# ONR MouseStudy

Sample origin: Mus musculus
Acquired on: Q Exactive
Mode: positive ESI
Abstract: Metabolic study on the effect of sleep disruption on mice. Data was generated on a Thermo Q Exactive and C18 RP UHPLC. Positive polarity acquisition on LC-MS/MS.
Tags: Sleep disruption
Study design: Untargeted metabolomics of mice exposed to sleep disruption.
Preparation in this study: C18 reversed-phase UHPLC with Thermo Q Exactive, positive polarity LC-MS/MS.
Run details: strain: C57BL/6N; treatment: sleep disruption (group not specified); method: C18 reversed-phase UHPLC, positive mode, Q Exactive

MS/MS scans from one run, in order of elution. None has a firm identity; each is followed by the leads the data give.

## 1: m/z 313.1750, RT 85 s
70.065 (25.24) [C4H8N+]  72.081 (7.95) [C4H10N+]
84.045 (2.70) [C4H6NO+]  84.081 (17.11) [C5H10N+]
86.060 (4.32) [C4H8NO+]  86.097 (10.88) [C5H12N+]
98.096 (3.16) [C6H12N+]  100.076 (3.53) [C5H10NO+]
101.060 (3.43) [C5H9O2+]  110.071 (6.47)
112.076 (2.27) [C6H10NO+]  112.112 (4.39) [C7H14N+]
114.066 (16.88)  116.071 (15.21) [C5H10NO2+]
120.080 (2.70) [C8H10N+]  129.102 (3.67) [C6H13N2O+]
136.076 (4.69) [C8H10NO+]  151.050 (2.56) [C7H7N2O2+]
156.078 (3.14)  169.133 (12.32) [C9H17N2O+]
197.128 (8.05) [C10H17N2O2+]  213.123 (2.90) [C10H17N2O3+]
236.092 (2.84) [C12H14NO4+ (C3H11NO lost)]  241.155 (4.00) [C12H21N2O3+ (C3H4O2 lost)]
266.115 (6.06) [C14H18O5+•]  268.095 (5.83)
295.165 (3.40) [C15H23N2O4+ (H2O lost)]  313.175 (100.00) [C15H25N2O5+ precursor]
Call: Best ion formula, uncertain: C15H25N2O5+. Another ion of the same compound would help confirm this.

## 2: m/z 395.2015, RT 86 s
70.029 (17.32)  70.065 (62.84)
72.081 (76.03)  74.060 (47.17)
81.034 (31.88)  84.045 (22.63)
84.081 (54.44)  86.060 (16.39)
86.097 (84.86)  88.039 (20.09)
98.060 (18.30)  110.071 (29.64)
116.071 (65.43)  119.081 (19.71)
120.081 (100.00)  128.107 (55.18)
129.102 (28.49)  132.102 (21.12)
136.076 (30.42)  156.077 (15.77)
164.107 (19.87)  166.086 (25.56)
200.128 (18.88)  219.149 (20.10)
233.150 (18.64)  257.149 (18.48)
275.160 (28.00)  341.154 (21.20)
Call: Best ion formula, uncertain: C19H28N3O6+. The selected precursor is its M+1 isotope peak.

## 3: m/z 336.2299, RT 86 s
70.065 (13.94) [C4H8N+]  72.081 (9.25) [C4H10N+]
84.044 (4.74) [C4H6NO+]  84.081 (15.55) [C5H10N+]
86.097 (13.67) [C5H12N+]  100.076 (4.50) [C5H10NO+]
107.049 (10.33) [C7H7O+]  110.071 (5.03) [C5H8N3+]
114.066 (5.51) [C4H8N3O+]  114.091 (5.97) [C6H12NO+]
116.071 (5.93) [C5H10NO2+]  120.081 (7.26) [C8H10N+]
123.079 (6.48)  129.102 (5.07) [C6H13N2O+]
130.086 (5.19) [C6H12NO2+]  136.076 (4.29) [C8H10NO+]
146.060 (11.00) [C9H8NO+]  149.060 (4.35) [C9H9O2+]
180.041 (5.40) [C7H6N3O3+]  188.070 (7.41)
206.118 (100.00) [C12H16NO2+]  207.121 (14.12)
218.081 (5.73)  229.098 (11.02)
276.135 (8.29)  282.170 (7.13)
290.064 (5.17)  336.228 (74.85) [C18H30N3O3+ precursor]
Call: Likely formula C18H29N3O3 ([M+H]+, ion C18H30N3O3+).
Structure candidates for C18H29N3O3 [M+H]+, most likely first: CC(=O)NCCCCNCCCNC(=O)CCc1ccc(O)cc1 (in silico), p=0.15; CC(=O)NCCCNCCCCNC(=O)CCc1ccc(O)cc1 (in silico), p=0.03; other, p=0.82

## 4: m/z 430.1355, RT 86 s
61.011 (20.36) [C2H5S+]  69.034 (4.00) [C4H5O+]
70.065 (16.47) [C4H8N+]  72.081 (9.46) [C4H10N+]
75.027 (5.74) [C3H7S+]  81.034 (4.81) [C5H5O+]
84.045 (3.51)  84.081 (10.74) [C5H10N+]
85.029 (3.78)  86.097 (12.65) [C5H12N+]
97.029 (14.15) [C5H5O2+]  103.021 (3.24)
110.071 (3.20)  114.066 (4.55) [C4H8N3O+]
116.071 (6.13) [C5H10NO2+]  129.102 (4.64) [C6H13N2O+]
130.086 (4.28) [C6H12NO2+]  136.062 (100.00) [C5H6N5+]
137.066 (4.12)  145.032 (20.95) [C6H9O2S+]
163.043 (26.22) [C6H11O3S+]  298.097 (13.23) [C11H16N5O3S+]
305.112 (3.00)  430.137 (5.73) [C16H24N5O7S+ precursor]
Call: Likely formula C16H23N5O7S ([M+H]+, ion C16H24N5O7S+). Likely class: 5'-deoxyribonucleosides.
Structure candidates for C16H23N5O7S [M+H]+, most likely first: CSCC1OC(n2cnc3c(NC4OC(CO)C(O)C4O)ncnc32)C(O)C1O (in silico), p=0.20; other, p=0.80

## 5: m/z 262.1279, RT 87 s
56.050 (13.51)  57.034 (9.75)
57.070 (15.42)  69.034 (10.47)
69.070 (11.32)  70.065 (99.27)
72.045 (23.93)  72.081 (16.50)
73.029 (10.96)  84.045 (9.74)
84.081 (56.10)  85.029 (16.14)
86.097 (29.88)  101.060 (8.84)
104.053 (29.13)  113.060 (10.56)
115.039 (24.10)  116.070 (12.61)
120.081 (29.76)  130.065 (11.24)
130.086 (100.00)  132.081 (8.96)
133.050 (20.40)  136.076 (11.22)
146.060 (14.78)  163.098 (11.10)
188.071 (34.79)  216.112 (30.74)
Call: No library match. Formula candidates: C11H20NO6+, score 0.59. If right, neutral C11H19NO6, [M+H]+. Under C11H20NO6+: peaks explained: 146.060 C9H8NO+, 136.076 C8H10NO+, 133.050 C5H9O4+, 132.081 C9H10N+, 130.086 C6H12NO2+, 130.065 C9H8N+, 120.081 C8H10N+, 116.070 C5H10NO2+, 115.039 C5H7O3+, 113.060 C6H9O2+, 101.060 C5H9O2+, 86.097 C5H12N+, 85.029 C4H5O2+, 84.081 C5H10N+, 84.045 C4H6NO+, 73.029 C3H5O2+, 72.081 C4H10N+, 72.045 C3H6NO+, 70.065 C4H8N+, 69.070 C5H9+, 69.034 C4H5O+, 57.070 C4H9+, 57.034 C3H5O+, 56.050 C3H6N+. Precursor loses C5H8O4 to 130.086, C6H10O4 to 116.070, C6H8O6 to 86.097.

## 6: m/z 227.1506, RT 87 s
55.055 (8.10) [C4H7+]  69.070 (8.22) [C5H9+]
70.066 (9.76) [C4H8N+]  71.050 (6.50) [C4H7O+]
84.081 (15.08) [C5H10N+]  85.065 (20.46) [C5H9O+]
86.097 (17.83) [C5H12N+]  101.060 (11.05) [C5H9O2+]
112.075 (5.96)  121.101 (6.85)
125.082 (11.22) [C5H9N4+]  126.055 (47.05) [C6H8NO2+]
131.086 (10.74)  145.101 (5.44)
149.096 (20.02)  163.112 (6.68)
167.107 (15.82)  180.114 (20.91) [C9H14N3O+ (CH5NO lost)]
181.145 (84.52) [C9H17N4+ (CH2O2 lost)]  182.081 (13.35)
182.115 (7.84)  182.148 (8.39)
191.106 (15.87) [C10H13N3O+•]  209.116 (10.97) [C10H15N3O2+•]
210.076 (59.42)  210.111 (14.16)
211.079 (6.84)  227.151 (100.00) [C10H19N4O2+ precursor]
Call: Best ion formula, uncertain: C10H19N4O2+.

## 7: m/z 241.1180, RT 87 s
68.050 (3.02)  70.065 (4.55) [C4H8N+]
84.081 (30.22) [C5H10N+]  86.097 (3.63)
107.049 (2.06)  108.045 (3.66)
120.081 (2.71)  126.055 (2.92)
130.086 (15.25) [C6H12NO2+]  134.096 (100.00) [C9H12N+]
135.100 (10.10)  140.071 (2.48)
151.123 (2.50)  181.086 (9.73) [C10H13O3+ (CH4N2O lost)]
192.078 (4.99)  196.096 (4.19) [C10H14NO3+ (CH3NO lost)]
197.128 (42.92) [C10H17N2O2+ (CO2 lost)]  198.132 (4.82)
223.093 (2.17)  224.092 (3.89)
Call: Likely formula C11H16N2O4 ([M+H]+, ion C11H17N2O4+). Likely class: Carboxylic acids and derivatives.
Structure candidates for C11H16N2O4 [M+H]+, most likely first: NC(CCCCn1cccc1C(=O)O)C(=O)O (in silico), p=0.12; other, p=0.88

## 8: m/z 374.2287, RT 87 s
69.070 (2.08)  70.065 (5.51) [C4H8N+]
72.081 (3.98)  84.081 (5.13) [C5H10N+]
86.097 (100.00) [C5H12N+]  87.100 (6.13)
116.070 (3.63)  129.102 (2.86)
130.050 (2.70)  130.086 (2.09)
134.096 (2.67)  148.060 (10.17) [C5H10NO4+]
199.180 (36.94) [C11H23N2O+]  200.184 (4.64)
227.176 (18.20) [C12H23N2O2+]  228.179 (2.55)
261.144 (11.40) [C11H21N2O5+]
Call: Tentatively Ile-Ile-Glu, CCC(C)C(N)C(=O)NC(C(=O)NC(CCC(=O)O)C(=O)O)C(C)CC or a related isomer (C17H31N3O6, [M+H]+).
Structure candidates for C17H31N3O6 [M+H]+, most likely first: Ile-Ile-Glu, CCC(C)C(N)C(=O)NC(C(=O)NC(CCC(=O)O)C(=O)O)C(C)CC, p=0.17; Leu-Leu-Glu, CC(C)CC(N)C(=O)NC(CC(C)C)C(=O)NC(CCC(=O)O)C(=O)O, p=0.10; Ile-Leu-Glu, CCC(C)C(N)C(=O)NC(CC(C)C)C(=O)NC(CCC(=O)O)C(=O)O, p=0.07; Leu-Ile-Glu, CCC(C)C(NC(=O)C(N)CC(C)C)C(=O)NC(CCC(=O)O)C(=O)O, p=0.05; other, p=0.61

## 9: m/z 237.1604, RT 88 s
55.055 (18.62) [C4H7+]  58.066 (5.21) [C3H8N+]
70.066 (9.61) [C4H8N+]  72.081 (8.18) [C4H10N+]
83.049 (9.99) [C5H7O+]  84.081 (21.51) [C5H10N+]
86.097 (12.07) [C5H12N+]  101.060 (35.91) [C5H9O2+]
105.070 (5.49) [C8H9+]  107.049 (7.23) [C7H7O+]
119.073 (4.57)  120.081 (20.34) [C8H10N+]
129.102 (4.53) [C6H13N2O+]  137.107 (51.42) [C8H13N2+]
138.091 (5.25) [C8H12NO+ (C5H9NO lost)]  160.079 (33.76)
166.086 (4.83) [C9H12NO2+ (C4H9N lost)]  176.143 (6.92) [C12H18N+ (CH3NO2 lost)]
177.054 (5.05)  178.050 (5.71)
179.118 (9.26) [C10H15N2O+ (C3H6O lost)]  190.122 (25.73) [C12H16NO+ (CH5NO lost)]
192.066 (5.41)  192.101 (7.62) [C11H14NO2+ (C2H7N lost)]
195.077 (7.50)  213.922 (6.72)
220.133 (13.17) [C13H18NO2+ (NH3 lost)]  237.160 (100.00) [C13H21N2O2+ precursor]
Call: Best ion formula, uncertain: C13H21N2O2+.

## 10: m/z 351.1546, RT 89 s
70.066 (42.99) [C4H8N+]  72.081 (33.25) [C4H10N+]
81.034 (11.24) [C5H5O+]  84.045 (14.27) [C4H6NO+]
84.081 (100.00) [C5H10N+]  86.097 (43.90) [C5H12N+]
110.071 (17.97)  116.071 (20.53) [C5H10NO2+]
120.081 (38.94) [C8H10N+]  130.086 (20.25) [C6H12NO2+]
136.076 (11.93) [C8H10NO+]  140.069 (11.43)
141.066 (13.64) [C6H9N2O2+]  159.076 (17.24) [C6H11N2O3+]
162.055 (16.96) [C9H8NO2+]  166.086 (21.42) [C9H12NO2+]
188.070 (16.03) [C11H10NO2+]  229.097 (20.35) [C13H13N2O2+]
271.061 (40.77)  273.122 (14.69) [C15H17N2O3+ (C2H6O3 lost)]
288.134 (21.91)  306.143 (17.54)
308.159 (17.08)  316.118 (12.13) [C17H18NO5+ (H2O + NH3 lost)]
333.007 (30.64)  333.144 (50.00) [C17H21N2O5+ (H2O lost)]
334.143 (19.95)  351.156 (75.24) [C17H23N2O6+ precursor]
Call: Best ion formula, uncertain: C17H23N2O6+.

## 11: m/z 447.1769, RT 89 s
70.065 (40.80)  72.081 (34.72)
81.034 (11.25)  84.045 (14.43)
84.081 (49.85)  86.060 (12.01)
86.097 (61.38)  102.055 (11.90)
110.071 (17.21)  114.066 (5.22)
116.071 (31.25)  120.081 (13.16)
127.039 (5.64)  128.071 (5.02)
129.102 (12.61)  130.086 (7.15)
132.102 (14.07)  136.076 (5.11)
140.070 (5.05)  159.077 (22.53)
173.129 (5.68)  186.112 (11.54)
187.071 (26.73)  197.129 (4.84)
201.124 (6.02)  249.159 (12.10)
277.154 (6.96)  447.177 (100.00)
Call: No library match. Formula candidates: C22H27N2O8+, score 0.11. By mass alone: 136.076 C8H10NO+, 128.071 C6H10NO2+, 120.081 C8H10N+, 116.071 C5H10NO2+, 102.055 C4H8NO2+, 86.097 C5H12N+, 86.060 C4H8NO+, 84.081 C5H10N+, 84.045 C4H6NO+, 72.081 C4H10N+, 70.065 C4H8N+. Possible markers: 120.081 (phenylalanine immonium), 86.097 (leucine or isoleucine immonium), 84.081 (lysine or pipecolate immonium).

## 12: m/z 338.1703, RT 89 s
70.065 (88.23) [C4H8N+]  72.081 (66.55) [C4H10N+]
84.044 (30.71) [C4H6NO+]  84.081 (100.00) [C5H10N+]
86.097 (76.81) [C5H12N+]  100.076 (29.10) [C5H10NO+]
110.071 (30.71) [C5H8N3+]  116.071 (48.12) [C5H10NO2+]
120.081 (31.42) [C8H10N+]  122.060 (39.67) [C7H8NO+]
127.039 (19.86) [C6H7O3+]  130.086 (31.71) [C6H12NO2+]
136.076 (22.02) [C8H10NO+]  145.098 (17.79) [C6H13N2O2+]
146.060 (19.75) [C9H8NO+]  148.112 (50.00) [C10H14N+]
150.055 (60.40) [C8H8NO2+]  152.071 (18.85) [C8H10NO2+]
154.086 (42.14) [C8H12NO2+]  173.092 (22.47) [C7H13N2O3+]
180.077 (17.29) [C8H10N3O2+]  209.129 (24.08) [C11H17N2O2+]
302.101 (23.43)  303.087 (22.28)
303.134 (23.68) [C16H19N2O4+ (H2O + NH3 lost)]  320.113 (28.81)
321.147 (30.79)  338.170 (95.85) [C16H24N3O5+ precursor]
Call: Likely formula C16H23N3O5 ([M+H]+, ion C16H24N3O5+). This scan alone may not settle the call.
Structure candidates for C16H23N3O5 [M+H]+, most likely first: Thr-Ala-Phe, CC(NC(=O)C(N)C(C)O)C(=O)NC(Cc1ccccc1)C(=O)O, p=0.16; Ala-Thr-Phe, CC(N)C(=O)NC(C(=O)NC(Cc1ccccc1)C(=O)O)C(C)O, p=0.10; other, p=0.74

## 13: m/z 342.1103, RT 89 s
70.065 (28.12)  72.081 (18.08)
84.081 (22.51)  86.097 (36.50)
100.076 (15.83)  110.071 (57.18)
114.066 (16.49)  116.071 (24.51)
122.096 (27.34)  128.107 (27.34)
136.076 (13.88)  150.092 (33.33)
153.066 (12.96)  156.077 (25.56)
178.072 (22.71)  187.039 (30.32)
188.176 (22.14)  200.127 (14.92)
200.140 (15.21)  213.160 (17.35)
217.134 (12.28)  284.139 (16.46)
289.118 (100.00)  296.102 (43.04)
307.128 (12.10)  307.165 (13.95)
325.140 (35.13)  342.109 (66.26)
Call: Best ion formula, uncertain: C17H16N3O5+.

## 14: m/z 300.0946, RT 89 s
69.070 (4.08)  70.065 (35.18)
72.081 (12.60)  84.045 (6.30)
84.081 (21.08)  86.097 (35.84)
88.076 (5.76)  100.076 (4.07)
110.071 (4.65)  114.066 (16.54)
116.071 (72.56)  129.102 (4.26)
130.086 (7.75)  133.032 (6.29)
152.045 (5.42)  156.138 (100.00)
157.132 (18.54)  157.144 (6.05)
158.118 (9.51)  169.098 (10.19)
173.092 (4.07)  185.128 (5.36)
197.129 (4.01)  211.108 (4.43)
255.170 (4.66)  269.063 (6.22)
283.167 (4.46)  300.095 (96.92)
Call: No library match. No formula scored well. By mass alone: 116.071 C5H10NO2+, 88.076 C4H10NO+, 86.097 C5H12N+, 84.081 C5H10N+, 84.045 C4H6NO+, 72.081 C4H10N+, 70.065 C4H8N+. Possible markers: 86.097 (leucine or isoleucine immonium), 84.081 (lysine or pipecolate immonium), 70.065 (proline immonium).

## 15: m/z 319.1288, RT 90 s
56.050 (10.31) [C3H6N+]  70.066 (55.52) [C4H8N+]
72.081 (22.11) [C4H10N+]  81.033 (8.55) [C5H5O+]
84.044 (10.47) [C4H6NO+]  84.081 (52.34) [C5H10N+]
86.060 (9.17) [C4H8NO+]  86.097 (59.57) [C5H12N+]
110.071 (17.11)  116.071 (28.96) [C5H10NO2+]
120.081 (17.05) [C8H10N+]  128.070 (7.93) [C6H10NO2+]
129.102 (10.68) [C6H13N2O+]  130.086 (14.99) [C6H12NO2+]
142.123 (18.21)  154.061 (10.25)
160.060 (8.12) [C6H10NO4+]  170.060 (26.25) [C11H8NO+]
188.070 (13.85) [C11H10NO2+]  201.123 (8.87)
203.055 (8.68)  211.087 (77.20) [C13H11N2O+]
212.090 (15.88)  223.087 (8.16) [C14H11N2O+ (C2H8O4 lost)]
301.117 (81.35) [C16H17N2O4+ (H2O lost)]  302.123 (16.74)
302.194 (10.12)  319.129 (100.00) [C16H19N2O5+ precursor]
Call: Likely formula C16H18N2O5 ([M+H]+, ion C16H19N2O5+). This scan alone may not settle the call.
Structure candidates for C16H18N2O5 [M+H]+, most likely first: 1-(9H-pyrido[3,4-b]indol-1-yl)pentane-1,2,3,4,5-pentol, OCC(O)C(O)C(O)C(O)c1nccc2c1[nH]c1ccccc12 (in silico), p=0.08; OCc1cc2c([nH]c3ccccc32)c(C(O)C(O)C(O)CO)n1, p=0.04; 1-(1H-perimidin-2-yl)pentane-1,2,3,4,5-pentol, OCC(O)C(O)C(O)C(O)C1=Nc2cccc3cccc(c23)N1, p=0.03; other, p=0.85

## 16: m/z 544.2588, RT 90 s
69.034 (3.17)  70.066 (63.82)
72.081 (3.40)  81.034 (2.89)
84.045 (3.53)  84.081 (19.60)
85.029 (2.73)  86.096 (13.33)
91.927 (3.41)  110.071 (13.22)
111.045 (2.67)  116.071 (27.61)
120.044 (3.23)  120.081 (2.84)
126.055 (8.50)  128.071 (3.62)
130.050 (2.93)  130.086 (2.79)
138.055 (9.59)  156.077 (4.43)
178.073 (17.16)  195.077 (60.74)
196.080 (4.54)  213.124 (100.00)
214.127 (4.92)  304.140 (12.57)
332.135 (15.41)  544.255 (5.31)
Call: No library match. No formula scored well. By mass alone: 116.071 C5H10NO2+, 86.096 C5H12N+, 84.081 C5H10N+, 70.066 C4H8N+. Possible markers: 84.081 (lysine or pipecolate immonium), 70.066 (proline immonium).

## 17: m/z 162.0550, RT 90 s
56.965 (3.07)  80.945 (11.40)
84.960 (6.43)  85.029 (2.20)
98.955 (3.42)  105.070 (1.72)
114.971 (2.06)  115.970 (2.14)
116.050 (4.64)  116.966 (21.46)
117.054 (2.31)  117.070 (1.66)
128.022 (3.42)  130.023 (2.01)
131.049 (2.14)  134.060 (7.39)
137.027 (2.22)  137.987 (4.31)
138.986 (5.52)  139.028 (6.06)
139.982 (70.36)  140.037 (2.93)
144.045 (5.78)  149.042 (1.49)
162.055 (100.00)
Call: Likely magnesium adduct ion: MgC3H12N3OS+.

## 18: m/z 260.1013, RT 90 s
70.066 (6.46) [C4H8N+]  72.081 (3.29)
74.024 (7.39) [C2H4NO2+]  84.081 (8.30) [C5H10N+]
85.029 (3.18)  86.060 (2.66)
86.097 (8.54)  100.076 (2.93)
102.091 (2.51)  120.044 (4.28) [C7H6NO+]
128.107 (2.02)  136.076 (2.12)
141.066 (9.78) [C6H9N2O2+]  142.065 (5.50) [C10H8N+]
145.076 (26.37) [C9H9N2+]  170.060 (52.20) [C11H8NO+ (C2H6N2O2 lost)]
183.066 (3.06)  188.071 (100.00) [C11H10NO2+ (C2H4N2O lost)]
217.098 (2.45)  225.076 (2.17)
232.109 (4.85) [C12H14N3O2+ (CO lost)]  242.085 (5.73)
260.100 (5.79) [C13H14N3O3+ precursor]
Call: Best ion formula, uncertain: C13H14N3O3+. This scan alone may not settle the call.

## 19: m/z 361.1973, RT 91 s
70.065 (5.01) [C4H8N+]  81.034 (3.02)
84.081 (3.56)  86.097 (9.07) [C5H12N+]
96.045 (2.65)  98.096 (3.29)
114.055 (3.20)  116.071 (18.31) [C5H10NO2+]
128.107 (2.93)  164.107 (17.55) [C10H14NO+]
165.111 (2.19)  166.123 (5.33) [C10H16NO+]
170.081 (3.11)  182.118 (10.47) [C10H16NO2+]
194.081 (4.75) [C10H12NO3+]  200.128 (100.00) [C10H18NO3+]
201.132 (11.90)  210.112 (3.87)
212.092 (3.56)  218.139 (15.14) [C10H20NO4+]
229.155 (9.83) [C11H21N2O3+]  307.165 (46.36) [C16H23N2O4+ (3 H2O lost)]
308.168 (9.43)  325.176 (33.01) [C16H25N2O5+ (2 H2O lost)]
326.179 (6.43)  343.187 (20.53) [C16H27N2O6+ (H2O lost)]
344.191 (4.37)  361.196 (6.86) [C16H29N2O7+ precursor]
Call: Likely formula C16H28N2O7 ([M+H]+, ion C16H29N2O7+). Likely class: Carboxylic acids and derivatives.
